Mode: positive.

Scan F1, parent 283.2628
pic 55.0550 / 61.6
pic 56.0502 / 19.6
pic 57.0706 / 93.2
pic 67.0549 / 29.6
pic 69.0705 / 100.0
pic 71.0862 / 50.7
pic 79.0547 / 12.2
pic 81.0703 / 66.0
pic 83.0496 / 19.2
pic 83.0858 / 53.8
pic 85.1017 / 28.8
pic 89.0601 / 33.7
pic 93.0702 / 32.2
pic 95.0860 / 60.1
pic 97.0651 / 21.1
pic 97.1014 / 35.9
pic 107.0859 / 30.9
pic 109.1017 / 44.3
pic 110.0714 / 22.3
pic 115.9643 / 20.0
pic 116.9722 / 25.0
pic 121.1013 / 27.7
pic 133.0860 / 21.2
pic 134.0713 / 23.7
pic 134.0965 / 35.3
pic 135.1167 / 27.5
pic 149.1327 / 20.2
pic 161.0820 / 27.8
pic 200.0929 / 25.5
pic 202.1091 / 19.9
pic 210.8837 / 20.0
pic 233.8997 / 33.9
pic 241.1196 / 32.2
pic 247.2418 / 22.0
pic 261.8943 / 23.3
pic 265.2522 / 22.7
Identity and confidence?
Likely formula C18H34O2 ([M+H]+, ion C18H35O2+). Class: Fatty Acyls. (p = 0.81). It comes off at 4.9 min.
Peaks: 55.0550 C4H7+ | 57.0706 C4H9+ | 67.0549 C5H7+ | 69.0705 C5H9+ | 71.0862 C5H11+ | 79.0547 C6H7+ | 81.0703 C6H9+ | 83.0496 C5H7O+ | 83.0858 C6H11+ | 85.1017 C6H13+ | 93.0702 C7H9+ | 95.0860 C7H11+ | 97.0651 C6H9O+ | 97.1014 C7H13+ | 107.0859 C8H11+ | 109.1017 C8H13+ | 121.1013 C9H13+ | 135.1167 C10H15+ | 149.1327 C11H17+ | 247.2418 C18H31+

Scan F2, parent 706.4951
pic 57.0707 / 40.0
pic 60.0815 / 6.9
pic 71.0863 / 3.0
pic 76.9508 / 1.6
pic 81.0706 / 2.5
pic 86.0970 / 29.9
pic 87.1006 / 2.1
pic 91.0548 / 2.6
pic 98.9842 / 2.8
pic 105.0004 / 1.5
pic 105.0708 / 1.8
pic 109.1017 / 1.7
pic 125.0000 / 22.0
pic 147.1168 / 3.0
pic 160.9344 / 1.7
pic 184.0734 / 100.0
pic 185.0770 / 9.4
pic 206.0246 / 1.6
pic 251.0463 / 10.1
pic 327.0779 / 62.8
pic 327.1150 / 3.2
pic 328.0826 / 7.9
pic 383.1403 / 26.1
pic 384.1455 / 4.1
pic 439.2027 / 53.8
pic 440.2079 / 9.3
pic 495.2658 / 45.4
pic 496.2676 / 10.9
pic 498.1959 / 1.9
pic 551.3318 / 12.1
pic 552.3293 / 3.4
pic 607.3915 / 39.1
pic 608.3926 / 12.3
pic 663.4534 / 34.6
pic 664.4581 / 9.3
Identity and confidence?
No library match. Formula: undetermined. Small ions: 86.0970 C5H12N+, 60.0815 C3H10N+, 57.0707 C4H9+. It comes off at 4.9 min.

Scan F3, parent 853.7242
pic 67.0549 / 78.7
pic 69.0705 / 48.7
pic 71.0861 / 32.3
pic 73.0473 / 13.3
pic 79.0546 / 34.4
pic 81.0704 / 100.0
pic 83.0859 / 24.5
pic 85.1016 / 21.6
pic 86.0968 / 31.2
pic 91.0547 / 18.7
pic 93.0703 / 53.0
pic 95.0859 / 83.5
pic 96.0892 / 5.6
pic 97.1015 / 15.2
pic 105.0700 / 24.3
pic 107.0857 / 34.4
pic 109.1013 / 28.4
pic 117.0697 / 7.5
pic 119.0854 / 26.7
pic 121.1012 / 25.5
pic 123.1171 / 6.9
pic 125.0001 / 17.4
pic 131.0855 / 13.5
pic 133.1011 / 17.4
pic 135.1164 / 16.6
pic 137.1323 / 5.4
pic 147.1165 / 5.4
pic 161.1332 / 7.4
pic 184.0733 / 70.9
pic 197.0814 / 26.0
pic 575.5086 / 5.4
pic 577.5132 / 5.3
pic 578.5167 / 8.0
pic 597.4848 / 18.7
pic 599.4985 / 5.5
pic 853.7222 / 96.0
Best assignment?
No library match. Formula: undetermined. Small ions: 161.1332 C12H17+, 137.1323 C10H17+, 133.1011 C10H13+, 131.0855 C10H11+, 123.1171 C9H15+, 121.1012 C9H13+, 119.0854 C9H11+, 117.0697 C9H9+, 109.1013 C8H13+, 107.0857 C8H11+, 105.0700 C8H9+, 97.1015 C7H13+, 95.0859 C7H11+, 93.0703 C7H9+, 91.0547 C7H7+, 86.0968 C5H12N+, 85.1016 C6H13+, 83.0859 C6H11+, 81.0704 C6H9+, 79.0546 C6H7+, 71.0861 C5H11+, 69.0705 C5H9+, 67.0549 C5H7+. It comes off at 4.9 min.

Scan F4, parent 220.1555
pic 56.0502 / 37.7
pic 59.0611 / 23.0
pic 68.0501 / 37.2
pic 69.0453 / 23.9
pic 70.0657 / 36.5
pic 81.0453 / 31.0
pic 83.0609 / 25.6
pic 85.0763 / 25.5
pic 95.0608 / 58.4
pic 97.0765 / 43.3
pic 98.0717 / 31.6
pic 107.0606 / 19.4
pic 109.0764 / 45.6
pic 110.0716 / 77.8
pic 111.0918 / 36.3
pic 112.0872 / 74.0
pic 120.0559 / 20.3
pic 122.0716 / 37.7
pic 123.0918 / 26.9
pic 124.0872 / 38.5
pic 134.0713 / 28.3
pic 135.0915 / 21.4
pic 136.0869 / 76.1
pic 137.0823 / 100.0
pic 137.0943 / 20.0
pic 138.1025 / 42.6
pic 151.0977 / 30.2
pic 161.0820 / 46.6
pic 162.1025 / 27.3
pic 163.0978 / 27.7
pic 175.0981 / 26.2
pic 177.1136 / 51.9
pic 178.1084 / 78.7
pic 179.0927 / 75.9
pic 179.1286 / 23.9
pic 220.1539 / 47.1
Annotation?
Ion formula probably C11H18N5+. (p = 0.52). It comes off at 4.9 min.
Peaks: 56.0502 C3H6N+ | 59.0611 C2H7N2+ | 68.0501 C4H6N+ | 69.0453 C3H5N2+ | 70.0657 C4H8N+ | 81.0453 C4H5N2+ | 83.0609 C4H7N2+ | 85.0763 C4H9N2+ | 95.0608 C5H7N2+ | 97.0765 C5H9N2+ | 98.0717 C4H8N3+ | 107.0606 C6H7N2+ | 109.0764 C6H9N2+ | 110.0716 C5H8N3+ | 111.0918 C6H11N2+ | 112.0872 C5H10N3+ | 120.0559 C6H6N3+ | 122.0716 C6H8N3+ | 123.0918 C7H11N2+ | 124.0872 C6H10N3+ | 134.0713 C7H8N3+ | 135.0915 C8H11N2+ | 136.0869 C7H10N3+ | 137.0823 C6H9N4+ | 137.0943 C7H11N3+• | 138.1025 C7H12N3+ | 151.0977 C7H11N4+ | 161.0820 C8H9N4+ | 162.1025 C9H12N3+ | 163.0978 C8H11N4+ | 175.0981 C9H11N4+ | 178.1084 C8H12N5+ | 220.1539 C11H18N5+ precursor

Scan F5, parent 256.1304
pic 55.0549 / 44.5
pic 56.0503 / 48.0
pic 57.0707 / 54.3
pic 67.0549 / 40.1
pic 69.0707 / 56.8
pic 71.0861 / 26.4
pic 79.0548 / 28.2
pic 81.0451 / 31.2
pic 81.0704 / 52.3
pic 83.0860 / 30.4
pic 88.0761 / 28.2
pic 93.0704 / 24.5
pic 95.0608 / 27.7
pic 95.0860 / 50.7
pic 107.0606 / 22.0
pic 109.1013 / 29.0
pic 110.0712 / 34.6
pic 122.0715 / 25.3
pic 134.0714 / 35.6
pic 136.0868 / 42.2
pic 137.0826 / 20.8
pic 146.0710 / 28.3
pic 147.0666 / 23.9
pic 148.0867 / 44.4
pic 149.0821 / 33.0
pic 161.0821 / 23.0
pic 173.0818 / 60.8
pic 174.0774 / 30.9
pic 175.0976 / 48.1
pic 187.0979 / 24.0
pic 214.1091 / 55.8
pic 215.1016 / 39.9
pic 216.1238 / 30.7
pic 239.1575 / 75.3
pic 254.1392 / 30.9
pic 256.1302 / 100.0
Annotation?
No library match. Formula: undetermined. Small ions: 137.0826 C6H9N4+, 136.0868 C7H10N3+, 134.0714 C7H8N3+, 122.0715 C6H8N3+, 110.0712 C5H8N3+, 109.1013 C8H13+, 107.0606 C6H7N2+, 95.0860 C7H11+, 95.0608 C5H7N2+, 93.0704 C7H9+, 88.0761 C4H10NO+, 83.0860 C6H11+, 81.0704 C6H9+, 81.0451 C4H5N2+, 79.0548 C6H7+, 71.0861 C5H11+, 69.0707 C5H9+, 67.0549 C5H7+, 57.0707 C4H9+, 56.0503 C3H6N+, 55.0549 C4H7+. It comes off at 4.9 min.

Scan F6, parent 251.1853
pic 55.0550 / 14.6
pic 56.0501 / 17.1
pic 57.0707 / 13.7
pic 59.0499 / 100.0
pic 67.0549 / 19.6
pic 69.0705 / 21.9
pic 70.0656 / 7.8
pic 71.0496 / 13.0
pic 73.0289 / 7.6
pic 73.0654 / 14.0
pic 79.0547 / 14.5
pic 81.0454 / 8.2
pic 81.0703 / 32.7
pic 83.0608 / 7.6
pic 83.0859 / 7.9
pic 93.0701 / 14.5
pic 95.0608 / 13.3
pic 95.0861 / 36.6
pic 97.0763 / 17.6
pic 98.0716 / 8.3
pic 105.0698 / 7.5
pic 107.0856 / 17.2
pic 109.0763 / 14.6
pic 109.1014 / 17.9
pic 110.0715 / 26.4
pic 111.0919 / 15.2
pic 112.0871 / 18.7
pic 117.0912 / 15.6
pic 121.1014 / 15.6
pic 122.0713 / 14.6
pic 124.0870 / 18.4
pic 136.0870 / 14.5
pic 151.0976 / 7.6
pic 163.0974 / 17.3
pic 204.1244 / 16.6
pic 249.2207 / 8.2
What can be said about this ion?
Ion formula probably C12H27O5+. (p = 0.83). It comes off at 5.0 min.
Peaks: 55.0550 C4H7+ | 57.0707 C4H9+ | 59.0499 C3H7O+ | 67.0549 C5H7+ | 69.0705 C5H9+ | 71.0496 C4H7O+ | 73.0289 C3H5O2+ | 73.0654 C4H9O+ | 79.0547 C6H7+ | 81.0703 C6H9+ | 83.0859 C6H11+ | 93.0701 C7H9+ | 95.0861 C7H11+ | 105.0698 C8H9+ | 107.0856 C8H11+ | 109.1014 C8H13+ | 117.0912 C6H13O2+ | 121.1014 C9H13+ | 151.0976 C6H15O4+ | 163.0974 C7H15O4+

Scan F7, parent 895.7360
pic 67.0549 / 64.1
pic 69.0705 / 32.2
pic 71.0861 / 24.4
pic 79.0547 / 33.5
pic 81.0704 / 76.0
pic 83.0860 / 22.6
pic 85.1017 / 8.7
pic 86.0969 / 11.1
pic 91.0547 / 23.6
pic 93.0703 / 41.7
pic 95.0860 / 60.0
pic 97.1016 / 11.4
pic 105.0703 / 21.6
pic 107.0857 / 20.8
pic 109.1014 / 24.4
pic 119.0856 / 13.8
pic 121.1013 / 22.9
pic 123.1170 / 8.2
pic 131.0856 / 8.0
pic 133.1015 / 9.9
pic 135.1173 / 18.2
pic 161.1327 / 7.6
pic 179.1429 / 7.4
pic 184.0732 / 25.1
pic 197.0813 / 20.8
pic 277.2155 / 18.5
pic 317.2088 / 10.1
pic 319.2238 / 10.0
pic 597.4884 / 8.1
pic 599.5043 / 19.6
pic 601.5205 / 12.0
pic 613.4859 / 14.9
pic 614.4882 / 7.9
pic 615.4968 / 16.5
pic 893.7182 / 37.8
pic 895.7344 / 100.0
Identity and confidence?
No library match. Formula: undetermined. Small ions: 161.1327 C12H17+, 135.1173 C10H15+, 133.1015 C10H13+, 131.0856 C10H11+, 123.1170 C9H15+, 121.1013 C9H13+, 119.0856 C9H11+, 109.1014 C8H13+, 107.0857 C8H11+, 105.0703 C8H9+, 97.1016 C7H13+, 95.0860 C7H11+, 93.0703 C7H9+, 91.0547 C7H7+, 86.0969 C5H12N+, 85.1017 C6H13+, 83.0860 C6H11+, 81.0704 C6H9+, 79.0547 C6H7+, 71.0861 C5H11+, 69.0705 C5H9+, 67.0549 C5H7+. It comes off at 5.0 min.

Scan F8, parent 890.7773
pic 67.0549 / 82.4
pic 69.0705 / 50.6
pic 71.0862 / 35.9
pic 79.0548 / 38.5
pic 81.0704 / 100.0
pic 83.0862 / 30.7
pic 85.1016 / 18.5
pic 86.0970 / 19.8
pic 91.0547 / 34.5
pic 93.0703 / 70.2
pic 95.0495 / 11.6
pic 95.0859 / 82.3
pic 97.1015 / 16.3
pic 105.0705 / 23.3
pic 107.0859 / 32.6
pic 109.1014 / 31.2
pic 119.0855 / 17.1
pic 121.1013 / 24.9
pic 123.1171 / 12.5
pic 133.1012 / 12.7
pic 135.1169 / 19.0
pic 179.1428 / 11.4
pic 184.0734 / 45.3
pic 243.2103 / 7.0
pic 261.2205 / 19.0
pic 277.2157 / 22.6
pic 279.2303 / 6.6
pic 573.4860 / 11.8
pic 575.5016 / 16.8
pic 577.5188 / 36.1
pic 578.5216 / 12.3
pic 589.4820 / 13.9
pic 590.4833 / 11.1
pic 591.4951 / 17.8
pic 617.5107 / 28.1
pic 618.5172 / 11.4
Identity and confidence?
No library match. Formula: undetermined. Small ions: 135.1169 C10H15+, 133.1012 C10H13+, 123.1171 C9H15+, 121.1013 C9H13+, 119.0855 C9H11+, 109.1014 C8H13+, 107.0859 C8H11+, 105.0705 C8H9+, 97.1015 C7H13+, 95.0859 C7H11+, 95.0495 C6H7O+, 93.0703 C7H9+, 91.0547 C7H7+, 86.0970 C5H12N+, 85.1016 C6H13+, 83.0862 C6H11+, 81.0704 C6H9+, 79.0548 C6H7+, 71.0862 C5H11+, 69.0705 C5H9+, 67.0549 C5H7+. It comes off at 5.0 min.

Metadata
Organism or sample type: Mus musculus
MS platform: Q Exactive
Material: heart slices
Extract: methanol-water (1:1)
Latitude and longitude as deposited: 35.19 N, 97.44 W
Method: C8 column, positive mode, Q Exactive
Data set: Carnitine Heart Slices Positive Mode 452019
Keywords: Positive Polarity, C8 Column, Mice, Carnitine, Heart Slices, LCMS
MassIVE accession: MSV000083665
